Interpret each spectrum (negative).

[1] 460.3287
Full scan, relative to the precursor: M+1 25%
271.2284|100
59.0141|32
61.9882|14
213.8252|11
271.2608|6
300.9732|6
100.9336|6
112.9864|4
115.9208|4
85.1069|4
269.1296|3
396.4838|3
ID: Candidate ion formulas, none certain: C24H46NO7- (score 0.79, explains 49%). Under C24H46NO7-: assigned ions: 271.2284 C16H31O3-, 59.0141 C2H3O2-. RT = 3.9 min CE 28.

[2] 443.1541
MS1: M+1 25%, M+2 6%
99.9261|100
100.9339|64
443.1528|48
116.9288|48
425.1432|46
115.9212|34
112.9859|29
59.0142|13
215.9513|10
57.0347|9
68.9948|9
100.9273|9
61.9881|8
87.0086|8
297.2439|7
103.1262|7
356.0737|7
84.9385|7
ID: Best ion formula, uncertain: C18H26F3O9-. Another ion of the same compound would help confirm this. Some main peaks are unassigned, so the spectrum may be mixed. RT = 3.9 min CE 28.

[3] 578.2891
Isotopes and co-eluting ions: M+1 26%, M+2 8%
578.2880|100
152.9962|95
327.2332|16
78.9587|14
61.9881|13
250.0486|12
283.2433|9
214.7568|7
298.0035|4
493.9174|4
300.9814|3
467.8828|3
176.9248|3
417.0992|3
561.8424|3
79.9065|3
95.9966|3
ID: Unknown. RT = 3.8 min CE 28.

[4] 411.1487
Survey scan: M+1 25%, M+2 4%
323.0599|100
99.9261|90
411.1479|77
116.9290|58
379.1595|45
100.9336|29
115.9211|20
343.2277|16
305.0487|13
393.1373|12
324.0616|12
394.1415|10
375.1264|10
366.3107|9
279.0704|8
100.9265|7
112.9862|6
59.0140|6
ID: Losses from the precursor: H2O to 393.1373, 2 H2O to 375.1264. By mass alone: 59.0140 C2H3O2-. RT = 3.8 min CE 28.

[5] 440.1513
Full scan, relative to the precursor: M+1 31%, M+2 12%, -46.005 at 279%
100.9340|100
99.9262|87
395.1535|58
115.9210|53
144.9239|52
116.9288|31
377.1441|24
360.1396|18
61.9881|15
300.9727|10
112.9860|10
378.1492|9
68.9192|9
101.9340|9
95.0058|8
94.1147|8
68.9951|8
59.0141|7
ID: By mass alone: 59.0141 C2H3O2-. RT = 3.8 min CE 28.

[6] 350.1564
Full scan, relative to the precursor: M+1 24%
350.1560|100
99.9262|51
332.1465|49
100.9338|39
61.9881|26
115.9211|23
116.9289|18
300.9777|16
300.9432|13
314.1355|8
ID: Losses from the precursor: H2O to 332.1465, 2 H2O to 314.1355. RT = 3.8 min CE 28.

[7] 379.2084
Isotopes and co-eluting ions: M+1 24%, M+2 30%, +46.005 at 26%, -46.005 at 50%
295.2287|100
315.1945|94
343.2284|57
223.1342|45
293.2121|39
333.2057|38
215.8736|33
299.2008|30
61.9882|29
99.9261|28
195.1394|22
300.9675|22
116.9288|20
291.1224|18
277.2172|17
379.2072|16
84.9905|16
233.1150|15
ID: No confident match or formula. RT = 3.9 min CE 28.

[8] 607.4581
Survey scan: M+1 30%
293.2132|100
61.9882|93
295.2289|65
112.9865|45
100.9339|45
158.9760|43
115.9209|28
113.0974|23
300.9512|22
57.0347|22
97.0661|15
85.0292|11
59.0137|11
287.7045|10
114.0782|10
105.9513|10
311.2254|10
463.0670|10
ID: By mass alone: 113.0974 C7H13O-, 97.0661 C6H9O-, 85.0292 C4H5O2-, 59.0137 C2H3O2-, 57.0347 C3H5O-. RT = 3.8 min CE 28.

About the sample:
Source: Mus musculus
Mass spectrometer: Thermo Q Exactive HF hybrid Orbitrap
Preparation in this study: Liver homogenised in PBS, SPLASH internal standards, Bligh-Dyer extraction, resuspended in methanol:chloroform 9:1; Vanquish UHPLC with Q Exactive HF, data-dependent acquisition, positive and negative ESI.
Material: liver
Medium: standard chow diet
Dataset: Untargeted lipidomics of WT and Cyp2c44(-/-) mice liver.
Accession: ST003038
